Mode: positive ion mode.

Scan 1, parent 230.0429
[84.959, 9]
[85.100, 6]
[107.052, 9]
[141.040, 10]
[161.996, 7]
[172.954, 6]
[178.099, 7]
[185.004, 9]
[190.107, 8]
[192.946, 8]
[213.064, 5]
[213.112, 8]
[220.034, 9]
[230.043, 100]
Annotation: Best ion formula, uncertain: C10H9NNaO4+. Another ion of the same compound would help confirm this. Observed at 86 s.

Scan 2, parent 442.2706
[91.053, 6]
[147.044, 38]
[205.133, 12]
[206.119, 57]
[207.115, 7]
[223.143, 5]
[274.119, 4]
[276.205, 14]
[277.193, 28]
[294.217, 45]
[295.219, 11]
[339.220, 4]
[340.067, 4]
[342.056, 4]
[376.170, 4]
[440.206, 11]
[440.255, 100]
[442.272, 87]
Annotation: Best ion formula, uncertain: C25H36N3O4+. A better scan would help confirm this. Estimated probability 0.77. Observed at 153 s.

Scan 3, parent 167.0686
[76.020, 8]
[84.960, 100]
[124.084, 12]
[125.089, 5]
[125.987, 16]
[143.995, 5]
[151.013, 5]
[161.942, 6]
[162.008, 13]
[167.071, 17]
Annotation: Best ion formula, uncertain: C9H11O3+. Some main peaks are unassigned, so the spectrum may be mixed. Observed at 150 s.

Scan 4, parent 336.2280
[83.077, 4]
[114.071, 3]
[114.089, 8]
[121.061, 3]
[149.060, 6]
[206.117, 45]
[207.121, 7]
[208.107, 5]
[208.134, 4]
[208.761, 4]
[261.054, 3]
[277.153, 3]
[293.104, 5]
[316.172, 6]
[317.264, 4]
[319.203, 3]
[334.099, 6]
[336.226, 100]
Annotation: Likely formula C18H29N3O3 ([M+H]+, ion C18H30N3O3+). Likely class: Phenols. A better scan would help confirm this. Estimated probability 0.90. Observed at 77 s.
Candidates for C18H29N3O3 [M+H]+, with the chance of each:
- CC(=O)NCCCCNCCCNC(=O)CCc1ccc(O)cc1 (in silico): 0.18
- other: 0.82

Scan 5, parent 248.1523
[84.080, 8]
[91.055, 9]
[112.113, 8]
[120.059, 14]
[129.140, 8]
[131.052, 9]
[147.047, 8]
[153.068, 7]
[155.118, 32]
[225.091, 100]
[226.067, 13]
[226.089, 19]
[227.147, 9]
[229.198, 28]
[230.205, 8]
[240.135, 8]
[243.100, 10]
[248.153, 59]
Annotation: Best ion formula, uncertain: C11H22NO5+. A better scan would help confirm this. Some main peaks are unassigned, so the spectrum may be mixed. Observed at 136 s.

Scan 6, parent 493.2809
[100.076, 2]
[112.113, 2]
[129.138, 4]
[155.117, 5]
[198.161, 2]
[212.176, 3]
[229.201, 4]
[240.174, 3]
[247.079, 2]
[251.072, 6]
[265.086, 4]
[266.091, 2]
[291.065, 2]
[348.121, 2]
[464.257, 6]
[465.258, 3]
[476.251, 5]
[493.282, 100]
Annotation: [M+H]+ of C28H36N4O4; a weak lead is O=C1C2c3cc(ccc3OC2c2ccc(O)cc2)C2CC(O)=NCCCN1CCCCNCCCN2 or something close to it. Estimated probability 0.51. Observed at 147 s.
Candidates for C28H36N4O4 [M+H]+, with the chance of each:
- O=C1C2c3cc(ccc3OC2c2ccc(O)cc2)C2CC(O)=NCCCN1CCCCNCCCN2: 0.42
- O=C1CC2NCCCNCCCCN(CCCN1)C(=O)C1c3c(cccc32)OC1c1ccc(O)cc1: 0.13
- O=C1CC2NCCCNCCCCN(CCCN1)C(=O)C=Cc1ccc(O)c(c1)Oc1ccc2cc1: 0.06
- other: 0.39

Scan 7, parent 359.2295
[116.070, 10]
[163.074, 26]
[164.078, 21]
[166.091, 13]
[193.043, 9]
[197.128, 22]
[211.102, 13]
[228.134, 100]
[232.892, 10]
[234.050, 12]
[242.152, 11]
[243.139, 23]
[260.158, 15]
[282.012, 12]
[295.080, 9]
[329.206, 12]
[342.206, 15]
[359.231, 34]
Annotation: Losses from the precursor: NH3 to 342.206. Best ion formula, uncertain: C16H31N4O5+. A better scan would help confirm this. Estimated probability 0.79. Observed at 130 s.
Candidates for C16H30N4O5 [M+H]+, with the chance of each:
- Val-Gln-Leu, CC(C)CC(NC(=O)C(CCC(N)=O)NC(=O)C(N)C(C)C)C(=O)O: 0.14
- Val-Gln-Ile, CCC(C)C(NC(=O)C(CCC(N)=O)NC(=O)C(N)C(C)C)C(=O)O: 0.14
- other: 0.72

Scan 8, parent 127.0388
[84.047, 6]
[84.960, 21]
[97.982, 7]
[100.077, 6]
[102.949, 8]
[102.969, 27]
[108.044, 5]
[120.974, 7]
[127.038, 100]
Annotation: Best ion formula, uncertain: C6H7O3+. A better scan would help confirm this. Observed at 116 s.

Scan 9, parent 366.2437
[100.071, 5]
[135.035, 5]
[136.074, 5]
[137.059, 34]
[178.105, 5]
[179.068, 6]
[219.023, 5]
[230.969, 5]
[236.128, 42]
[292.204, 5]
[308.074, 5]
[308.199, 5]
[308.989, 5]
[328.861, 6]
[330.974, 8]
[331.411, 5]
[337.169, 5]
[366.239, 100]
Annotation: Likely formula C19H31N3O4 ([M+H]+, ion C19H32N3O4+). A better scan would help confirm this. Estimated probability 0.90. Observed at 107 s.
Candidates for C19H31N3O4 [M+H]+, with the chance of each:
- COc1cc(CCC(=O)NCCCNCCCCNC(C)=O)ccc1O (in silico): 0.18
- other: 0.82

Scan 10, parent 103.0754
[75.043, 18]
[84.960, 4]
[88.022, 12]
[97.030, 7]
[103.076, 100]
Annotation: Losses from the precursor: C2H4 to 75.043. Likely formula C5H10O2 ([M+H]+, ion C5H11O2+). Observed at 139 s.

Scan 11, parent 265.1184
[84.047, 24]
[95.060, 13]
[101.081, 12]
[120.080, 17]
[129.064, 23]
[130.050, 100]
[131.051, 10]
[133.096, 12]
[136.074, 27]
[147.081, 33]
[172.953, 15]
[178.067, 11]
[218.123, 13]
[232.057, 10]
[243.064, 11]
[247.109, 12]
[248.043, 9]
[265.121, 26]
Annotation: Losses from the precursor: H2O to 247.109, C5H7NO3 to 136.074. [M+H]+ of C13H16N2O4; best candidate, uncertain: Phenylacetylglutamine, NC(=O)CCC(NC(=O)Cc1ccccc1)C(=O)O. Likely class: Carboxylic acids and derivatives. Estimated probability 0.58. Observed at 97 s.
Candidates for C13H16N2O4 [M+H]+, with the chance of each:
- Phenylacetylglutamine, NC(=O)CCC(NC(=O)Cc1ccccc1)C(=O)O: 0.58
- other: 0.42

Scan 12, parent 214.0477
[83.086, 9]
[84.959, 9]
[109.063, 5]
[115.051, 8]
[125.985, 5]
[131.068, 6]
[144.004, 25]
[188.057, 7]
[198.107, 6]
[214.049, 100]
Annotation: Best ion formula, uncertain: C10H9NNaO3+. Another ion of the same compound would help confirm this. Observed at 126 s.

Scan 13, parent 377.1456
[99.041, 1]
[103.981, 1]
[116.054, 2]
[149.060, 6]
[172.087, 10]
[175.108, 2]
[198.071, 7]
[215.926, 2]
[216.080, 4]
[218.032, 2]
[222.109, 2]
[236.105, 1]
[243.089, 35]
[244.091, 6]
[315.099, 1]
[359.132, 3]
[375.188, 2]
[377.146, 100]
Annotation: Likely Riboflavin, Cc1cc2nc3c(=O)[nH]c(=O)nc-3n(CC(O)C(O)C(O)CO)c2cc1C (C17H20N4O6, [M+H]+). Estimated probability 0.89. Observed at 135 s.
Candidates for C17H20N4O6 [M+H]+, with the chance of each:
- Riboflavin, Cc1cc2nc3c(=O)[nH]c(=O)nc-3n(CC(O)C(O)C(O)CO)c2cc1C: 0.89
- other: 0.11

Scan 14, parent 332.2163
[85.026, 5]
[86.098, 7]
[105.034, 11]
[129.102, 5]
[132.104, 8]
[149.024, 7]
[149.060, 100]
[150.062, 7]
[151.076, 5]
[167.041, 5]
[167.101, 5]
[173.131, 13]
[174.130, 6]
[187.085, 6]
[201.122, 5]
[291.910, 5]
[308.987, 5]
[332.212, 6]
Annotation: Likely formula C15H29N3O5 ([M+H]+, ion C15H30N3O5+). A better scan would help confirm this. Estimated probability 0.87. Observed at 147 s.
Candidates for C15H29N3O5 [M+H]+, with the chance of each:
- Ser-Leu-Leu, CC(C)CC(NC(=O)C(CC(C)C)NC(=O)C(N)CO)C(=O)O: 0.12
- Ser-Ile-Leu, CCC(C)C(NC(=O)C(N)CO)C(=O)NC(CC(C)C)C(=O)O: 0.04
- Ser-Leu-Ile, CCC(C)C(NC(=O)C(CC(C)C)NC(=O)C(N)CO)C(=O)O: 0.03
- Ser-Ile-Ile, CCC(C)C(NC(=O)C(NC(=O)C(N)CO)C(C)CC)C(=O)O: 0.03
- other: 0.78

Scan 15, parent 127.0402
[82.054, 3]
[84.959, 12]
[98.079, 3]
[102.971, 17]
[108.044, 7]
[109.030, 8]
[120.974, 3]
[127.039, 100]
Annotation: Losses from the precursor: H2O to 109.030. Best ion formula, uncertain: C6H7O3+. A better scan would help confirm this. Observed at 94 s.

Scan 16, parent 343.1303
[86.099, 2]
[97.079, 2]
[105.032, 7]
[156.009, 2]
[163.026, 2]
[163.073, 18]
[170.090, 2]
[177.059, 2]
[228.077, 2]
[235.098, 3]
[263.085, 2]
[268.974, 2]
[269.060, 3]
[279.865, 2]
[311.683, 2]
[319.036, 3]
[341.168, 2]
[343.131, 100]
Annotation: Likely formula C18H18N2O5 ([M+H]+, ion C18H19N2O5+). A better scan would help confirm this. Estimated probability 0.72. Observed at 133 s.

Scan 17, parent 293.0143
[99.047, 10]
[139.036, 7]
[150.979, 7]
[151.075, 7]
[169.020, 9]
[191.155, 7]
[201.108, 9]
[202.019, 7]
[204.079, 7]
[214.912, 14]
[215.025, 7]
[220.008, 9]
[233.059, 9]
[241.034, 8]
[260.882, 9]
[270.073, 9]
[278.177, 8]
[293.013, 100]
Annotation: Best ion formula, uncertain: C9H10N4NaO2S2+. A better scan would help confirm this. Observed at 129 s.

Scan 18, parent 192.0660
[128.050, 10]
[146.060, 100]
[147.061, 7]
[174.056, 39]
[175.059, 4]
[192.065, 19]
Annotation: Losses from the precursor: H2O to 174.056, CH2O2 to 146.060, CH2O2 + H2O to 128.050. Likely (2-oxo-2,3-dihydro-1H-indol-3-yl)acetic acid, O=C(O)CC1C(O)=Nc2ccccc21 (C10H9NO3, [M+H]+). Estimated probability 0.78. Observed at 127 s.
Candidates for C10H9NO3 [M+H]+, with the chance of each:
- (2-oxo-2,3-dihydro-1H-indol-3-yl)acetic acid, O=C(O)CC1C(O)=Nc2ccccc21: 0.78
- 4-hydroxy-1,2-dihydroquinoline-2-carboxylic acid, O=C(O)C1C=C(O)c2ccccc2N1: 0.03
- other: 0.19

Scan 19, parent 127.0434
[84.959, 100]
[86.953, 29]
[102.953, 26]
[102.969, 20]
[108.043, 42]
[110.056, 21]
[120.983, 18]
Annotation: Reads as inorganic or metal-containing ion. A better scan would help confirm this. Estimated probability 0.67. Observed at 96 s.

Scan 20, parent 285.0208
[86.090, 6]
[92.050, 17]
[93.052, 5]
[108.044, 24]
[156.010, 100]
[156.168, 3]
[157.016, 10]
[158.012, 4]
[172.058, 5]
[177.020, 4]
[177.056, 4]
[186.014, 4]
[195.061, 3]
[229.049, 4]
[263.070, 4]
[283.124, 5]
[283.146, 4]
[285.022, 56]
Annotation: Likely Sulfachloropyridazine, Nc1ccc(S(=O)(=O)Nc2ccc(Cl)nn2)cc1 (C10H9ClN4O2S, [M+H]+). Estimated probability 0.84. Observed at 149 s.
Candidates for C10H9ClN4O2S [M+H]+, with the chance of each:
- Sulfachloropyridazine, Nc1ccc(S(=O)(=O)Nc2ccc(Cl)nn2)cc1: 0.84
- Sulfaclozine, Nc1ccc(S(=O)(=O)Nc2cncc(Cl)n2)cc1: 0.04
- other: 0.12

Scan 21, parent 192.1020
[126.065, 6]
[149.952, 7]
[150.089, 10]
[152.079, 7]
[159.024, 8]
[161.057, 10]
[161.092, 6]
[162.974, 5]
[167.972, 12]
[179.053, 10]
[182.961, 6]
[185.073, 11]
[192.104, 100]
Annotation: Composition C11H14NO2+; not identified further. A better scan would help confirm this. Observed at 120 s.

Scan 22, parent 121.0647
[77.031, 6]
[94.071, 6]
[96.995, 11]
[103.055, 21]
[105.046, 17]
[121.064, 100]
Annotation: Losses from the precursor: H2O to 103.055. Best ion formula, uncertain: C8H9O+. Observed at 142 s.

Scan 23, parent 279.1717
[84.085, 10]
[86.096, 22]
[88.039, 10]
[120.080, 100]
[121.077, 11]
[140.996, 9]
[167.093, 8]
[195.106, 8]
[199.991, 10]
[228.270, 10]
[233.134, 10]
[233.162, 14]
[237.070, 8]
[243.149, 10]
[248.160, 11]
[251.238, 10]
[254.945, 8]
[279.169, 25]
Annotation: Likely formula C15H22N2O3 ([M+H]+, ion C15H23N2O3+). Estimated probability 0.74. Observed at 150 s.

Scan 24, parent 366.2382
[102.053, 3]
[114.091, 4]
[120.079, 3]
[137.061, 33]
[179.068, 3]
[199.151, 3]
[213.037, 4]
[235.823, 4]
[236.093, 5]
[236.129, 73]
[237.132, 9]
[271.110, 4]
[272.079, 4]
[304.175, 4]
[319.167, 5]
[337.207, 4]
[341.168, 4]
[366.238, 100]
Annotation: Likely formula C19H31N3O4 ([M+H]+, ion C19H32N3O4+). Likely class: Phenols. Estimated probability 0.89. Observed at 110 s.
Candidates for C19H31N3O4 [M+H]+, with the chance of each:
- COc1cc(CCC(=O)NCCCNCCCCNC(C)=O)ccc1O (in silico): 0.20
- other: 0.80

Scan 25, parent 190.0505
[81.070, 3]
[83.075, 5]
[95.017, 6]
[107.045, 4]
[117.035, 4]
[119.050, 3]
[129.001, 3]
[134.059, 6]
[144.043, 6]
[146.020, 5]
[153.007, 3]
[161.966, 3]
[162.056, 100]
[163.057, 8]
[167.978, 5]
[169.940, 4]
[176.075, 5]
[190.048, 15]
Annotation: Losses from the precursor: CO to 162.056. Likely formula C10H7NO3 ([M+H]+, ion C10H8NO3+). A better scan would help confirm this. Estimated probability 0.77. Observed at 89 s.
Candidates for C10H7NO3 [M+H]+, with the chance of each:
- Kynurenic acid, O=C(O)c1cc(=O)c2ccccc2[nH]1: 0.20
- 8-hydroxy-2-quinolinecarboxylic acid, O=C(O)c1ccc2cccc(O)c2n1: 0.05
- other: 0.75

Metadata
Organism: Homo sapiens
MS platform: impact
Preparation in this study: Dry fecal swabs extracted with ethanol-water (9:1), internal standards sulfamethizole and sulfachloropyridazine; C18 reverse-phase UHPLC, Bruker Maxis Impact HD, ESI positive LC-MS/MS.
Time: day 6
Extract: ethanol-water (9:1)
Method: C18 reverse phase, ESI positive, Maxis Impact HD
Clinical group: healthy
Material: feces
Data set: Malawi Legume Study
Accession: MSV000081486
